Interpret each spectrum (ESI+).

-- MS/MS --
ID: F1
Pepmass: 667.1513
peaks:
271.0596: 4% [C15H11O5+];
287.0550: 100% [C15H11O6+];
288.0568: 16%;
622.0305: 22%
Result: [M+H]+ of C29H30O18; a weak lead is Luteolin 7-O-(2-apiosyl-6-malonyl)-glucoside, O=C(O)CC(=O)OCC1OC(Oc2cc(O)c3c(=O)cc(-c4ccc(O)c(O)c4)oc3c2)C(OC2OCC(O)(CO)C2O)C(O)C1O or something close to it. Likely class: Flavonoids. Confidence 0.51. Eluted at 4.0 min.
Ranked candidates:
  Luteolin 7-O-(2-apiosyl-6-malonyl)-glucoside, O=C(O)CC(=O)OCC1OC(Oc2cc(O)c3c(=O)cc(-c4ccc(O)c(O)c4)oc3c2)C(OC2OCC(O)(CO)C2O)C(O)C1O as [M+H]+: 0.32
  Cyanidin 3-(6''-malonylsambubioside), O=C(O)CC(=O)OCC1OC(Oc2cc3c(O)cc(O)cc3[o+]c2-c2ccc(O)c(O)c2)C(OC2OCC(O)C(O)C2O)C(O)C1O as [M]+: 0.08
  not listed: 0.60

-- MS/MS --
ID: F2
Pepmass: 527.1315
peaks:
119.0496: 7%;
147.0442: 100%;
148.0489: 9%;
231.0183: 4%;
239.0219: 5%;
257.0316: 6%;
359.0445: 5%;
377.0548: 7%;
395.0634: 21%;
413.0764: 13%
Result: Tentative formulas, best first: C20H28N2NaO11S+ (100% of fragment height). Eluted at 3.4 min.

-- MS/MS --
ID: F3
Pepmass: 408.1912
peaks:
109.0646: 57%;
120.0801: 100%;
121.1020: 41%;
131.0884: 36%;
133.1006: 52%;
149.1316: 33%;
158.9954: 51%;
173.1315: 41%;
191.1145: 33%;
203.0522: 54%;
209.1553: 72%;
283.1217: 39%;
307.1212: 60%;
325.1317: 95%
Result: Fragments with one fitting formula: 133.1006 C10H13+, 121.1020 C9H13+. Eluted at 3.3 min.

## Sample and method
Source given for the study: food metagenome
Instrument: maXis
Preparation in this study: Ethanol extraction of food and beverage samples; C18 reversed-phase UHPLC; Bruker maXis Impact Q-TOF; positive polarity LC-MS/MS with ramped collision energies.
Sample: method: C18 RP-UHPLC, Bruker maXis Impact Q-TOF, positive mode LC-MS/MS; extract: ethanol; material: food and beverage
Dataset: Global Foodomics dataset 3500
Keywords: food
